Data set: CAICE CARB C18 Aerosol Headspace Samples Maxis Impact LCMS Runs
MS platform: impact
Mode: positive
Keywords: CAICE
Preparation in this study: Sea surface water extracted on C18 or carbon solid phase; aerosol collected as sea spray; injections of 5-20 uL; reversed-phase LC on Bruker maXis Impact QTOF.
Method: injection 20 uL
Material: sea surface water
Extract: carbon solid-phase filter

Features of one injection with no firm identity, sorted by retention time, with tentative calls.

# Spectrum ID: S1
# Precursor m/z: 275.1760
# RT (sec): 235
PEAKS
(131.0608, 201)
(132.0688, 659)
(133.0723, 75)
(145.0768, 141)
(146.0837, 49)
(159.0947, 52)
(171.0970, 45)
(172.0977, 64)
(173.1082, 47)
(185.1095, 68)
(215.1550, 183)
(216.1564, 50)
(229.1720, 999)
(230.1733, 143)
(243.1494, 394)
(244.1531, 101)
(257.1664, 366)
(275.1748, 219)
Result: Likely formula C16H22N2O2 ([M+H]+, ion C16H23N2O2+).
Peaks: 131.0608 C8H7N2+ (loss of C8H16O2); 145.0768 C9H9N2+ (loss of C7H14O2); 173.1082 C11H13N2+ (loss of C5H10O2); 185.1095 C12H13N2+ (loss of C4H10O2); 215.1550 C14H19N2+ (loss of C2H4O2); 229.1720 C15H21N2+ (loss of CH2O2); 243.1494 C15H19N2O+ (loss of CH4O); 257.1664 C16H21N2O+ (loss of H2O); 275.1748 precursor

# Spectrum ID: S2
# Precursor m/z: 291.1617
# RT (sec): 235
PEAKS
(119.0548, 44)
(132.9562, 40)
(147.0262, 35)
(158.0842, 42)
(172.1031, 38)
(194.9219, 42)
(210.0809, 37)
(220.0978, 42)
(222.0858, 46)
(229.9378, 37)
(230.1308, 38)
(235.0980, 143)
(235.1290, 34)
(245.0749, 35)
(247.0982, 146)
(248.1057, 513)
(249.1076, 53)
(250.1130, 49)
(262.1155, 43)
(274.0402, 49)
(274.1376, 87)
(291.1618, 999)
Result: Likely formula C18H18N4 ([M+H]+, ion C18H19N4+). A better scan would help confirm this.
Candidates for C18H18N4 [M+H]+, with the chance of each: spiro[1,3-dihydroimidazo[4,5-b]phenazine-2,1'-cyclohexane], c1ccc2nc3cc4c(cc3nc2c1)NC1(CCCCC1)N4, p=19%; something else, p=81%
Peaks: 235.0980 C14H11N4+ (loss of C4H8); 247.0982 C15H11N4+ (loss of C3H8); 291.1618 precursor

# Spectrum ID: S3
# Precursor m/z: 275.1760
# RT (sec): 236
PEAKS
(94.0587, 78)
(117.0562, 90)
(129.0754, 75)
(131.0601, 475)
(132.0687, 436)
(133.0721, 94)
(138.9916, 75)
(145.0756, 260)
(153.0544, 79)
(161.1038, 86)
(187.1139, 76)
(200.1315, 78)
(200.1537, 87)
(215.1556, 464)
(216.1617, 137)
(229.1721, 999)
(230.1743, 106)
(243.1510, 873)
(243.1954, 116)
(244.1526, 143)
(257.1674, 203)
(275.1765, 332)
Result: Likely formula C16H22N2O2 ([M+H]+, ion C16H23N2O2+).
Peaks: 131.0601 C8H7N2+ (loss of C8H16O2); 145.0756 C9H9N2+ (loss of C7H14O2); 187.1139 C13H15O+ (loss of C3H8N2O); 215.1556 C14H19N2+ (loss of C2H4O2); 229.1721 C15H21N2+ (loss of CH2O2); 243.1510 C15H19N2O+ (loss of CH4O); 257.1674 C16H21N2O+ (loss of H2O); 275.1765 precursor

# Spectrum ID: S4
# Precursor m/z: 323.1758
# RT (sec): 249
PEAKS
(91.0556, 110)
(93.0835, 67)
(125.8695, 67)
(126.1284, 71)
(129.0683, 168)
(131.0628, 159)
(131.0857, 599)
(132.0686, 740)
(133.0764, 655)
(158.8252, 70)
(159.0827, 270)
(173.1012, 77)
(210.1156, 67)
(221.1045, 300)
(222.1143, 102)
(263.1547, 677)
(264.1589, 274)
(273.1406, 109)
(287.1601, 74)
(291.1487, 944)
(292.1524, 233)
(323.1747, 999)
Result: Ion formula probably C20H23N2O2+.
Peaks: 91.0556 C7H7+; 126.1284 C8H16N+ (loss of C12H7NO2); 129.0683 C10H9+ (loss of C10H14N2O2); 131.0857 C10H11+ (loss of C10H12N2O2); 133.0764 C8H9N2+ (loss of C12H14O2); 263.1547 C18H19N2+ (loss of C2H4O2); 273.1406 C19H17N2+ (loss of CH6O2); 291.1487 C19H19N2O+ (loss of CH4O); 323.1747 precursor

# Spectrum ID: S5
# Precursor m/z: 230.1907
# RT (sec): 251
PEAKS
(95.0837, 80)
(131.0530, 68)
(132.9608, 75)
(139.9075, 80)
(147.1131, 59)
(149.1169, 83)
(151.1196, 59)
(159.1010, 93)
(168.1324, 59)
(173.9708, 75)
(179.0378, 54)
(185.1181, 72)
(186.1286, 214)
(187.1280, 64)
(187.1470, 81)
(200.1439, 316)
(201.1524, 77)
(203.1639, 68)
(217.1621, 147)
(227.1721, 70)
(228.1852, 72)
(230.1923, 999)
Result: Ion formula probably C16H24N+.

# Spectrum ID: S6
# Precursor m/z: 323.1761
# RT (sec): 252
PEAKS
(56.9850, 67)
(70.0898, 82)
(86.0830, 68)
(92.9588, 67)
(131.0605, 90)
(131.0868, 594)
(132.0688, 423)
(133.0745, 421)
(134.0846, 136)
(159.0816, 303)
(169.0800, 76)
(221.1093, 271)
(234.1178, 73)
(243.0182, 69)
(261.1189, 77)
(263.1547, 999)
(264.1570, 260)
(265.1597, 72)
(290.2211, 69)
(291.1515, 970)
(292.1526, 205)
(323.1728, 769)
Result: Ion formula probably C20H23N2O2+.
Peaks: 131.0605 C8H7N2+ (loss of C12H16O2); 131.0868 C10H11+ (loss of C10H12N2O2); 133.0745 C8H9N2+ (loss of C12H14O2); 159.0816 C11H11O+ (loss of C9H12N2O); 221.1093 C15H13N2+ (loss of C5H10O2); 263.1547 C18H19N2+ (loss of C2H4O2); 291.1515 C19H19N2O+ (loss of CH4O); 323.1728 precursor

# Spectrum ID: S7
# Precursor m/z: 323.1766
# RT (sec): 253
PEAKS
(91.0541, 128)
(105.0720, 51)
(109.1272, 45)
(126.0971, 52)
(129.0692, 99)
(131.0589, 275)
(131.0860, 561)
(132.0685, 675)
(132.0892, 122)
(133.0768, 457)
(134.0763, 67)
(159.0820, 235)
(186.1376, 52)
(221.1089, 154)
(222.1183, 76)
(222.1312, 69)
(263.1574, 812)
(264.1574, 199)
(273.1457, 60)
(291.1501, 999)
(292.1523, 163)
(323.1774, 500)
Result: Ion formula probably C20H23N2O2+.
Peaks: 91.0541 C7H7+; 129.0692 C10H9+ (loss of C10H14N2O2); 131.0589 C8H7N2+ (loss of C12H16O2); 131.0860 C10H11+ (loss of C10H12N2O2); 133.0768 C8H9N2+ (loss of C12H14O2); 159.0820 C11H11O+ (loss of C9H12N2O); 221.1089 C15H13N2+ (loss of C5H10O2); 263.1574 C18H19N2+ (loss of C2H4O2); 291.1501 C19H19N2O+ (loss of CH4O); 323.1774 precursor

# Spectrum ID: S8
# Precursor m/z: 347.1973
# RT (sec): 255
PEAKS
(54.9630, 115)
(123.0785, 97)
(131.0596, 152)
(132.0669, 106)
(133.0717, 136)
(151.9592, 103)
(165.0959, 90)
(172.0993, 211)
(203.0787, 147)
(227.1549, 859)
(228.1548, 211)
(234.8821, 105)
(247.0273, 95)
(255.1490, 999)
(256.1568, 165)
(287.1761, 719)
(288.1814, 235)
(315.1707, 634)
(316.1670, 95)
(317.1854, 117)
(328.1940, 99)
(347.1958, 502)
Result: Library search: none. Formula: undetermined. Neutral losses: CH4O to 315.1707, C2H4O2 to 287.1761.
